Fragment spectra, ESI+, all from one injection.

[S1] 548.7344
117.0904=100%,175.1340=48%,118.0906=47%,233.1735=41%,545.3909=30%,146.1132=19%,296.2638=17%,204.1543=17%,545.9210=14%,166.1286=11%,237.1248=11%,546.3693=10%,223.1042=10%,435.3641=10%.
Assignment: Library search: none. No confident formula. Observed at 529 s.

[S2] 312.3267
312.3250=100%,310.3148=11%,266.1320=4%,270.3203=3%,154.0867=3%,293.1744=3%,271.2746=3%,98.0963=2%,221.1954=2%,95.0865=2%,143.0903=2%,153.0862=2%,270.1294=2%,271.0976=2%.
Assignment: Ion formula probably C20H42NO+. This scan alone may not settle the call. Observed at 532 s.

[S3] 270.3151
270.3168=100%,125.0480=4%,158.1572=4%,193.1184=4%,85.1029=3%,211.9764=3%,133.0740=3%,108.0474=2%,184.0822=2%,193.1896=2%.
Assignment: Ion formula probably C18H40N+. Observed at 536 s.

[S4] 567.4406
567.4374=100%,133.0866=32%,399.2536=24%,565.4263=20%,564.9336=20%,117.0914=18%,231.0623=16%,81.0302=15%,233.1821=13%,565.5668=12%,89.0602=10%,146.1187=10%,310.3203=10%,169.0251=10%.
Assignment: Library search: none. No confident formula. Fragments with one fitting formula: 117.0914 C6H13O2+, 89.0602 C4H9O2+. Possible markers: 89.0602 (polyethylene glycol unit). Observed at 536 s.

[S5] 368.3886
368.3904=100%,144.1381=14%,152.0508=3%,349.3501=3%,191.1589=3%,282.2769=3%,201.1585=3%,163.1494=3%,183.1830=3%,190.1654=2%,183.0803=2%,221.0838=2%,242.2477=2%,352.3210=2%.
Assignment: Fragments: 282.2769 C18H36NO+, 242.2477 C15H32NO+, 144.1381 C8H18NO+. Composition C24H50NO+; not identified further. Observed at 537 s.

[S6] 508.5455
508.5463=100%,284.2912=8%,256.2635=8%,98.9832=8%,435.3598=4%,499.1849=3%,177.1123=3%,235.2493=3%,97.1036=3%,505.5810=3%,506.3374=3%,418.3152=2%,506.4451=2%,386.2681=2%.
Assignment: Ion formula probably C34H70NO+. This scan alone may not settle the call. Observed at 538 s.

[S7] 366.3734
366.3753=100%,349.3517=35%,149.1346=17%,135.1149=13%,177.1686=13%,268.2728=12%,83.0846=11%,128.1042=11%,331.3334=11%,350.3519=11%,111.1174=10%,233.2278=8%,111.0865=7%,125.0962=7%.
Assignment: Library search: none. No confident formula. Fragments with one fitting formula: 125.0962 C8H13O+, 111.1174 C8H15+, 83.0846 C6H11+. Observed at 539 s.

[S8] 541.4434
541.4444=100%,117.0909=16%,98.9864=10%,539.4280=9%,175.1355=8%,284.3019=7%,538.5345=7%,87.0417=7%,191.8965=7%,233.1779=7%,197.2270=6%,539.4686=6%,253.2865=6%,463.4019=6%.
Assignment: Ion formula probably C30H62NaO6+. Another ion of the same compound would help confirm this. Observed at 540 s.

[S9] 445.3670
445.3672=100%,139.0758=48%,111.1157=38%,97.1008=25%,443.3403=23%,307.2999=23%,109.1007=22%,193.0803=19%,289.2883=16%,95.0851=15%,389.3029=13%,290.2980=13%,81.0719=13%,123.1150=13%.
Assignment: Ion formula probably C29H49O3+. Observed at 543 s.
Possible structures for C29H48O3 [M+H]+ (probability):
  23-methylergosta-7, 22-diene-3beta, 5alpha, 6beta-triol, CC(=CC(C)C1CCC2C3=CC(O)C4(O)CC(O)CCC4(C)C3CCC21C)C(C)C(C)C, p=7%
  CC(C)CCCC(C)C1CCC2C3CC4OC45CC4(CCC5(C)C3CCC12C)OCCO4, p=4%
  other, p=89%

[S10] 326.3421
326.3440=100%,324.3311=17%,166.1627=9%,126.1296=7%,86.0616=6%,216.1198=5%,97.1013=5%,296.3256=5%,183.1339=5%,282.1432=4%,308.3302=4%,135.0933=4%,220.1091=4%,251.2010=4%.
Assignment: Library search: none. No confident formula. Precursor loses H2O to 308.3302. Fragments with one fitting formula: 97.1013 C7H13+. Observed at 544 s.

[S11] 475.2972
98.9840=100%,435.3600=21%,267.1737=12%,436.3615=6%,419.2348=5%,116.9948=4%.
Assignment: Ion formula probably C28H44O4P+. This scan alone may not settle the call. Observed at 544 s.

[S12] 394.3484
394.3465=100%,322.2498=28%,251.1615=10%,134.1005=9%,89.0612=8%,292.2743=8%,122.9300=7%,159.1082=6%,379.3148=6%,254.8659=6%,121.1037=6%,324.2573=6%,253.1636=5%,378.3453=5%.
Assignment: Ion formula probably C28H44N+. This scan alone may not settle the call. Observed at 545 s.

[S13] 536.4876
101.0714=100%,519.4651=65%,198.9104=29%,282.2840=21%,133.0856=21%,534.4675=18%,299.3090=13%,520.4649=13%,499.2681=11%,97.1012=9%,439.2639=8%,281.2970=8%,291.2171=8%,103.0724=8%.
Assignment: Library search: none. No confident formula. Fragments with one fitting formula: 101.0714 C4H9N2O+, 97.1012 C7H13+. Observed at 546 s.

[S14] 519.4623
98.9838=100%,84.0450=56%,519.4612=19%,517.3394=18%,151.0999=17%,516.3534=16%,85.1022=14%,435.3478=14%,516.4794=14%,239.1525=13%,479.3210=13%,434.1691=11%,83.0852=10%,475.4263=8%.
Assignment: Ion formula probably C30H63O6+. This scan alone may not settle the call. Much of the strong signal is not assigned to this ion. Observed at 547 s.

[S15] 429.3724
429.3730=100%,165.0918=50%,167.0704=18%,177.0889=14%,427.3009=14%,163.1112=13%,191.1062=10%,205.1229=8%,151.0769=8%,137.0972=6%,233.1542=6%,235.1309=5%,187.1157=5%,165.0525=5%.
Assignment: Composition C29H49O2+; not identified further. Observed at 549 s.

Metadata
Species: Homo sapiens
MS platform: maXis impact HD
Preparation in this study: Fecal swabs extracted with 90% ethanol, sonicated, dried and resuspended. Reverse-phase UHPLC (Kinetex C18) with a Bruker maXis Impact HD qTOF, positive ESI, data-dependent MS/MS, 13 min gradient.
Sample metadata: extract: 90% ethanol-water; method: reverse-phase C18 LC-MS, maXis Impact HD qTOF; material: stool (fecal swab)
Title: American Gut Phase 1 - Metabolomics
MassIVE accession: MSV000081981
